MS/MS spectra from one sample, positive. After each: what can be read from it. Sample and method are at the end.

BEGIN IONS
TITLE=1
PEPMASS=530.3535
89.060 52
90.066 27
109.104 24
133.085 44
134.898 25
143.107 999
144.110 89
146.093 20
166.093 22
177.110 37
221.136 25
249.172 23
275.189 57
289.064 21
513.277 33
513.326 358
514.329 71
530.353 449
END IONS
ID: Ion C24H52NO11+, likely [M+NH4]+ of C24H48O11; structure open. This scan alone may not settle the call. (p = 0.92). Eluted at 257 s.
Candidates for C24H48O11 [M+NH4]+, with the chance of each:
CCCCCC(=O)OCCOCCOCCOCCOCCOCCOCCOCCOCCO: 39%
CCC(C)CC(=O)OCCOCCOCCOCCOCCOCCOCCOCCOCCO (in silico): 6%
other: 55%
Assigned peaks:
89.060: C4H9O2+
143.107: C8H15O2+
513.326: C24H49O11+ (loss of NH3)
530.353: C24H52NO11+ precursor

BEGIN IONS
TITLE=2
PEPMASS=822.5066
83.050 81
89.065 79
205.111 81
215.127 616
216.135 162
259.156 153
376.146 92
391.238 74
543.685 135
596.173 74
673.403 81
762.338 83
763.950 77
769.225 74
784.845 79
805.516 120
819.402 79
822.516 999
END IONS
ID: Small ions: 83.050 C5H7O+. Eluted at 242 s.

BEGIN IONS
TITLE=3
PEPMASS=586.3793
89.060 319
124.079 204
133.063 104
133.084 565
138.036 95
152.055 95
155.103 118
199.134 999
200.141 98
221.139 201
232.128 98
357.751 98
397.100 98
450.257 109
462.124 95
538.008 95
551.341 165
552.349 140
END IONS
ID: Tentative composition C27H56NO12+. This scan alone may not settle the call. (p = 0.81). Eluted at 247 s.
Assigned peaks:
89.060: C4H9O2+
152.055: C4H10NO5+
199.134: C14H17N+•
221.139: C10H21O5+
551.341: C27H51O11+ (loss of H2O + NH3)

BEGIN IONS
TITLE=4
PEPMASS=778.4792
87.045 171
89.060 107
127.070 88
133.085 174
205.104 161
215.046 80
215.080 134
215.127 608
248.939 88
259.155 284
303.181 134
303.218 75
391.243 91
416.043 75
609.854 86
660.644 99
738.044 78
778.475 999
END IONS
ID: Ion formula C35H72NO17+; adduct and structure open. This scan alone may not settle the call. Eluted at 240 s.

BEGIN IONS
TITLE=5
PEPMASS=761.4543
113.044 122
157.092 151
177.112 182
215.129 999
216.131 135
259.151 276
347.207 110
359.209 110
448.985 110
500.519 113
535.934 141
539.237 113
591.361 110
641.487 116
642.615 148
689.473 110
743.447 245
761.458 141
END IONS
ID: Ion formula C35H69O17+; adduct and structure open. This scan alone may not settle the call. Eluted at 241 s.

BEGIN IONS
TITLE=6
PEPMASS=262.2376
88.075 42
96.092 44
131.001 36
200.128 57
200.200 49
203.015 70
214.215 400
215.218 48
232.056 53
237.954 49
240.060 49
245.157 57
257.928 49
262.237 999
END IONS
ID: Tentative composition C14H32NO3+. This scan alone may not settle the call. (p = 0.79). Eluted at 253 s.
Assigned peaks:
88.075: C4H10NO+ (loss of C10H22O2)
200.200: C12H26NO+ (loss of C2H6O2)
214.215: C13H28NO+ (loss of CH4O2)
262.237: C14H32NO3+ precursor

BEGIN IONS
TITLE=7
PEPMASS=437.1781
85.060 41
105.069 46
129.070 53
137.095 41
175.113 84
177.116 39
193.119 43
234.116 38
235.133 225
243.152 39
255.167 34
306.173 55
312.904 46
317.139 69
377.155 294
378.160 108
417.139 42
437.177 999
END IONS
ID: Tentative composition C20H30NaO9+. (p = 0.89). Eluted at 254 s.
Assigned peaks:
105.069: C8H9+
129.070: C10H9+
137.095: C9H13O+
193.119: C10H18NaO2+
235.133: C14H19O3+
317.139: C18H21O5+ (loss of C2H9NaO4)
377.155: C18H26NaO7+ (loss of C2H4O2)
437.177: C20H30NaO9+ precursor

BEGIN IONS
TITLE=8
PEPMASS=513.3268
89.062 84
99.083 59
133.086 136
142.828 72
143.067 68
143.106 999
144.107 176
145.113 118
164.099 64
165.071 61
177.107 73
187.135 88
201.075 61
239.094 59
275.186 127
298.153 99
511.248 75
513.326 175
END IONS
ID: Tentative composition C24H49O11+. (p = 0.81). Eluted at 258 s.
Assigned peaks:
133.086: C6H13O3+
143.106: C8H15O2+
201.075: C9H13O5+
275.186: C14H27O5+
513.326: C24H49O11+ precursor

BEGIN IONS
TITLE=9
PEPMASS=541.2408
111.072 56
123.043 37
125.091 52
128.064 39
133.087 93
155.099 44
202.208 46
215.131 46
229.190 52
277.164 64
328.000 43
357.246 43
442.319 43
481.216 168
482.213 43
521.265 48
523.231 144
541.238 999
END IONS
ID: Tentative composition C28H38NaO9+. This scan alone may not settle the call. Eluted at 254 s.

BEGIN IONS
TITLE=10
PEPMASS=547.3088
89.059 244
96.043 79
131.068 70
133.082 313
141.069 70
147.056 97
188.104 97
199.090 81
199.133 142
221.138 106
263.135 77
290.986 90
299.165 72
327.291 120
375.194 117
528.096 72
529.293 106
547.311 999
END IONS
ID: Tentative composition C27H47O11+. This scan alone may not settle the call. Eluted at 244 s.

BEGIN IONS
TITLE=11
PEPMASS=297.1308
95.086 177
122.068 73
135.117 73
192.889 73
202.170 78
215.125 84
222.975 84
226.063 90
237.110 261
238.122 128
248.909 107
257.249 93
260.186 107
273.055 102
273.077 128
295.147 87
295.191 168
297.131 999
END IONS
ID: Tentative composition C13H22NaO6+. Eluted at 257 s.

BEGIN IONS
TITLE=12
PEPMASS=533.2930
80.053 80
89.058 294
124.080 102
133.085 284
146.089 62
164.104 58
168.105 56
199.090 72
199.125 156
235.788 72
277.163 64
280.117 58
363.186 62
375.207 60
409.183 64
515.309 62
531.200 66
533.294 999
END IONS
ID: Tentative composition C26H45O11+. This scan alone may not settle the call. Eluted at 243 s.

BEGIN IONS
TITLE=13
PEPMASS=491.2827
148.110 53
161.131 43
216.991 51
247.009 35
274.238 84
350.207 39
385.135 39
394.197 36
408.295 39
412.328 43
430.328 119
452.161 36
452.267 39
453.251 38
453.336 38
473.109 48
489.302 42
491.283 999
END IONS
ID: Tentative composition C22H44NaO10+. This ion alone may not settle the call. Eluted at 257 s.

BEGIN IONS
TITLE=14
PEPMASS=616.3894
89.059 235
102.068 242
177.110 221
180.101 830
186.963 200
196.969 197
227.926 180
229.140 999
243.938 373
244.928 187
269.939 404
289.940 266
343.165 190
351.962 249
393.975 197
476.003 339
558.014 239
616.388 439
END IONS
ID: Tentative composition C28H58NO13+. This scan alone may not settle the call. Some main peaks are unassigned, so the spectrum may be mixed. Eluted at 248 s.

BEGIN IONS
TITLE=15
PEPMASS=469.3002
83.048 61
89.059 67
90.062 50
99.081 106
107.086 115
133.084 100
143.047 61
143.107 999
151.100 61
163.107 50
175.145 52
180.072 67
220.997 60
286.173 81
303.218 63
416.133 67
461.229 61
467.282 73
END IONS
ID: Tentative composition C22H45O10+. (p = 0.83). Eluted at 254 s.
Candidates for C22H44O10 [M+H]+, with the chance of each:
CCC(C)(C)C(=O)OCCOCCOCCOCCOCCOCCOCCOCCO: 7%
CCCCCC(=O)OCCOCCOCCOCCOCCOCCOCCOCCO: 4%
other: 89%
Assigned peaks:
89.059: C4H9O2+
99.081: C6H11O+
107.086: C8H11+
143.107: C8H15O2+

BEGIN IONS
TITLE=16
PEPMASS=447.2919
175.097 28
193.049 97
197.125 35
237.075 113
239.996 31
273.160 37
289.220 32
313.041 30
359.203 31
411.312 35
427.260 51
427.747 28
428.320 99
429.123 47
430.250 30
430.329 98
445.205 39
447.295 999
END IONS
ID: Tentative composition C21H44NaO8+. This ion alone may not settle the call. Eluted at 243 s.

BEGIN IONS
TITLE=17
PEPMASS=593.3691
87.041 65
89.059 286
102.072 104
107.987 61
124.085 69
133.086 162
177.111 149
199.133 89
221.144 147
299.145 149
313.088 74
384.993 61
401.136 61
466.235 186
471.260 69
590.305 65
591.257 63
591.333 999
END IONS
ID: Tentative composition C33H53O9+. This scan alone may not settle the call. Some main peaks are unassigned, so the spectrum may be mixed. Eluted at 247 s.

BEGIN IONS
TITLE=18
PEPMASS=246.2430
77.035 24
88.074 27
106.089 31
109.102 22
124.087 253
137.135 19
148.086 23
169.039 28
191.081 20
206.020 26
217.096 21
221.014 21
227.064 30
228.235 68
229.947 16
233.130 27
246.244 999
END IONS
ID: Ion formula C14H32NO2+; adduct and structure open. This scan alone may not settle the call. Eluted at 249 s.

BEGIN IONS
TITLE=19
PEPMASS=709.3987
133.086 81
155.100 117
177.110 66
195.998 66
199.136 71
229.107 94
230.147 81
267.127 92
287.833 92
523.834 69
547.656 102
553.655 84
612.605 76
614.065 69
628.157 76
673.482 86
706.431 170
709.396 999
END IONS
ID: Tentative composition C32H62NaO15+. This ion alone may not settle the call. Eluted at 250 s.

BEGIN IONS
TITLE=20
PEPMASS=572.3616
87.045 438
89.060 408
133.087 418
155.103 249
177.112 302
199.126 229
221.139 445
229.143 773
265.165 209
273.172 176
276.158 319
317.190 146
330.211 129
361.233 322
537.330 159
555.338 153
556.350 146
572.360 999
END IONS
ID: Tentative composition C26H54NO12+. This scan alone may not settle the call. Eluted at 245 s.

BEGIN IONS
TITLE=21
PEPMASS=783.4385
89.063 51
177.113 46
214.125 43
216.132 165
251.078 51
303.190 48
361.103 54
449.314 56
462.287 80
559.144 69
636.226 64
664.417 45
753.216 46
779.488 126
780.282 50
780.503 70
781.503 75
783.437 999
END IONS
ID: Tentative composition C35H68NaO17+. This ion alone may not settle the call. Eluted at 243 s.

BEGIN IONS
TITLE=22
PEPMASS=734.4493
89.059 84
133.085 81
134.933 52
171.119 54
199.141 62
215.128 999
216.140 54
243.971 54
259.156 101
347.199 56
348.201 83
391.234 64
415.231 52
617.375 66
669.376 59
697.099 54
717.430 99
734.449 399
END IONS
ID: Ion C33H68NO16+, likely [M+NH4]+ of C33H64O16; structure open. This scan alone may not settle the call. (p = 0.78). Eluted at 241 s.
Candidates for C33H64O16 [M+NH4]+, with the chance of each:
O=C(O)CCCCCCCC(=O)OCCOCCOCCOCCOCCOCCOCCOCCOCCOCCOCCOCCO (in silico): 14%
other: 86%
Assigned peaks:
89.059: C4H9O2+
215.128: C11H19O4+
259.156: C16H21NO2+•
347.199: C24H27O2+
348.201: C16H30NO7+
617.375: C28H57O14+ (loss of C5H11NO2)
734.449: C33H68NO16+ precursor

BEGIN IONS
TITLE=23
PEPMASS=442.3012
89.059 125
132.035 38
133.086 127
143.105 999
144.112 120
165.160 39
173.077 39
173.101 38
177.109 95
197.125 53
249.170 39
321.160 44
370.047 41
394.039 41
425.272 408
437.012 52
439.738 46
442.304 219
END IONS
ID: Losses from the precursor: NH3 to 425.272. Small ions: 89.059 C4H9O2+. Eluted at 252 s.

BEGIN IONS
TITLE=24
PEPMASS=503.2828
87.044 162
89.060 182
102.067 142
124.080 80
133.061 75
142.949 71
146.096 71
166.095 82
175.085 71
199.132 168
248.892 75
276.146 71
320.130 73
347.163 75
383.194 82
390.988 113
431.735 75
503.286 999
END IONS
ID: Small ions: 146.096 C10H12N+, 89.060 C4H9O2+, 87.044 C4H7O2+. Eluted at 241 s.

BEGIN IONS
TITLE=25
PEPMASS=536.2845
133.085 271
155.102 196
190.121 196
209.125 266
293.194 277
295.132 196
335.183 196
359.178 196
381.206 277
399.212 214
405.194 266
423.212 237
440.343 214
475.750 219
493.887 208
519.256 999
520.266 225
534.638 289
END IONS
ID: Tentative composition C28H42NO9+. This ion alone may not settle the call. Eluted at 256 s.

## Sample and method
Sample origin: Homo sapiens
Instrument: maXis impact HD
Extract: 90% ethanol-water
Material: stool (fecal swab)
Method: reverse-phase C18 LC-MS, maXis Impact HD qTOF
Title: American Gut Phase 1 - Metabolomics
